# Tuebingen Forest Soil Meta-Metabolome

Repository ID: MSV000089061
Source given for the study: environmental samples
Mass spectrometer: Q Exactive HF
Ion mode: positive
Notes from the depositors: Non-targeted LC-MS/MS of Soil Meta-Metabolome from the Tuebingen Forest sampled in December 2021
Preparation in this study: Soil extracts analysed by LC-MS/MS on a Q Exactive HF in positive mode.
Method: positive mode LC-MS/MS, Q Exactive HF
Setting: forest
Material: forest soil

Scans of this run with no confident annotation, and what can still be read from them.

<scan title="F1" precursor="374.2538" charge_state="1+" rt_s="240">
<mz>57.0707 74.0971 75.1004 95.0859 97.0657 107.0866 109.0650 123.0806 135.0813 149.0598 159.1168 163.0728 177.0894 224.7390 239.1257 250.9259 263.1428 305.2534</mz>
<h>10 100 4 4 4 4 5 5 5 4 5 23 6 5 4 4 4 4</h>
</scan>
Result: Best ion formula, uncertain: C19H36NO6+. Another ion of the same compound would help confirm this.

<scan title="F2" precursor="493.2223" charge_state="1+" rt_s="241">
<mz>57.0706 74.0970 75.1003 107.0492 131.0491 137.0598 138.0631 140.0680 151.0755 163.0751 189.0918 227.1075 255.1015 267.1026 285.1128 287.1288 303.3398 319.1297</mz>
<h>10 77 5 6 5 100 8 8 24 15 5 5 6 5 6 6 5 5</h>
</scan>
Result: Small ions: 151.0755 C9H11O2+, 137.0598 C8H9O2+, 107.0492 C7H7O+.

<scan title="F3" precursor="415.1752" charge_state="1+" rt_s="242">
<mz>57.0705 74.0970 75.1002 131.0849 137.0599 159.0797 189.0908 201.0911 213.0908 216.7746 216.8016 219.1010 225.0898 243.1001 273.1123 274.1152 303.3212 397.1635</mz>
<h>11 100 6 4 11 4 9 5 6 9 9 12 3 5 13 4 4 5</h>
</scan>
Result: Best ion formula, uncertain: C23H27O7+. Much of the strong signal is not assigned to this ion.

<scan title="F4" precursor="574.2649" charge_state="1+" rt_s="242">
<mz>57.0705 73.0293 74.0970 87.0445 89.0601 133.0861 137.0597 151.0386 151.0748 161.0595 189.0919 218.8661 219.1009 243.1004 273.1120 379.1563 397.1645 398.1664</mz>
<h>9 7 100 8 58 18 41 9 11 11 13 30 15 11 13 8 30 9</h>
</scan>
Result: Best ion formula, uncertain: C30H40NO10+.

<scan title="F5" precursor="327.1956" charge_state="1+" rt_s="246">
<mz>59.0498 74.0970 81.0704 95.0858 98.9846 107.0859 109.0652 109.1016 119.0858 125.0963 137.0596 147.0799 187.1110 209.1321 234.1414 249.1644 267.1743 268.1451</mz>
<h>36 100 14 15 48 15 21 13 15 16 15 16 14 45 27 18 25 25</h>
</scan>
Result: Losses from the precursor: C2H4O2 to 267.1743. Best ion formula, uncertain: C21H27O3+.

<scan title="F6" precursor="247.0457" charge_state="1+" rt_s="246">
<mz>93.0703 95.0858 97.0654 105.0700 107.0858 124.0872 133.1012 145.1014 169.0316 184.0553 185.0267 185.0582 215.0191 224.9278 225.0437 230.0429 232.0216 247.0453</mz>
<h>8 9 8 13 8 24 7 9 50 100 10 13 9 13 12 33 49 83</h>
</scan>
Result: Not annotated.

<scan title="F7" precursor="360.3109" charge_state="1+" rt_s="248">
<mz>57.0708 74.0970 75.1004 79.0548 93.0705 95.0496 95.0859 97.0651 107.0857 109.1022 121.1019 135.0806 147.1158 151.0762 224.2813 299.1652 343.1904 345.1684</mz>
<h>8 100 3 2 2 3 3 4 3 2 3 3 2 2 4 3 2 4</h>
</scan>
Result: Best ion formula, uncertain: C20H42NO4+.

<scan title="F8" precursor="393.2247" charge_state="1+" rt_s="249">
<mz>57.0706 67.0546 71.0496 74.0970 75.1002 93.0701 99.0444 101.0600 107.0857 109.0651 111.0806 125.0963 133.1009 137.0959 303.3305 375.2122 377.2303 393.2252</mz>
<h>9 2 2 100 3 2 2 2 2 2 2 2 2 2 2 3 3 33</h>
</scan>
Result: Best ion formula, uncertain: C20H34NaO6+. Another ion of the same compound would help confirm this. Much of the strong signal is not assigned to this ion.

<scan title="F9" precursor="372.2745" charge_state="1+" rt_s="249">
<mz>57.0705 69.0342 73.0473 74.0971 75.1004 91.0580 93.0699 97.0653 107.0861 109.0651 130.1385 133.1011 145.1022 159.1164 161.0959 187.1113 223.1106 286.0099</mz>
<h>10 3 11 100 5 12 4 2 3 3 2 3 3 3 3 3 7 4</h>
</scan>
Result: Best ion formula, uncertain: C20H38NO5+.

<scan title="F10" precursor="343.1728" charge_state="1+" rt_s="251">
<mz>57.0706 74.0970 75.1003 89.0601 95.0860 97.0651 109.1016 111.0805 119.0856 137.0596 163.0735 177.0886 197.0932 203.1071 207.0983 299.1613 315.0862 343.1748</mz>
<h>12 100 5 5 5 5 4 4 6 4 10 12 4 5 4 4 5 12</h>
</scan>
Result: Small ions: 119.0856 C9H11+, 89.0601 C4H9O2+, 74.0970 C4H12N+.

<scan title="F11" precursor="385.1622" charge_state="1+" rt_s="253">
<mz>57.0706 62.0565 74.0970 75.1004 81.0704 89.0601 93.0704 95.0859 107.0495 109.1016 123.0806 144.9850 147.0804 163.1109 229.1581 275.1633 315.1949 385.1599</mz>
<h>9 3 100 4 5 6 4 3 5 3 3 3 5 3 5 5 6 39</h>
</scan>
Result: Ion formula C20H26NaO6+; adduct and structure open. Another ion of the same compound would help confirm this. Much of the strong signal is not assigned to this ion.

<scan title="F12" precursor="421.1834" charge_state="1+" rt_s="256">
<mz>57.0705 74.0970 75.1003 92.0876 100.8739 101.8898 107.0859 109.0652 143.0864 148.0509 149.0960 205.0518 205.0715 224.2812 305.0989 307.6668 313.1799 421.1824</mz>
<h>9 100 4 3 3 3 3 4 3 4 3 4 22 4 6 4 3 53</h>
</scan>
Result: Best ion formula, uncertain: C20H30NaO8+. Another ion of the same compound would help confirm this. Much of the strong signal is not assigned to this ion.

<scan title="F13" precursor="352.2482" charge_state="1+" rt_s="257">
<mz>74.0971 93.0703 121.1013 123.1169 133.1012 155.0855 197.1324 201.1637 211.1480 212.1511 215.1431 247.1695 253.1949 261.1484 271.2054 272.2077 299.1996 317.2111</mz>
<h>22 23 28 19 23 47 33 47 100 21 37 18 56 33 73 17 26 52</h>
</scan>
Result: Losses from the precursor: H2O + NH3 to 317.2111. Ion formula C20H34NO4+; adduct and structure open.

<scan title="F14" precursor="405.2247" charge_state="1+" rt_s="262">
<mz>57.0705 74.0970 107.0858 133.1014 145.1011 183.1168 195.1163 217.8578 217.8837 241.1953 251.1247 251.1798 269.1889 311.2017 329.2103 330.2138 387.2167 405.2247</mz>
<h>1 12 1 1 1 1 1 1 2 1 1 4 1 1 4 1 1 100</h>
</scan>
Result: Best ion formula, uncertain: C21H34NaO6+.

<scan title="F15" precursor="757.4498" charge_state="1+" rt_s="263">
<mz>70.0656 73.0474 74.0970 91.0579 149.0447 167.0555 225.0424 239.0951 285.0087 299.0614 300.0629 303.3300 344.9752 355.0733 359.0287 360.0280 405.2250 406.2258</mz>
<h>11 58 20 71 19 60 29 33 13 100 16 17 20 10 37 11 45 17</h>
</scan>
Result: Small ions: 149.0447 C5H9O5+, 70.0656 C4H8N+.
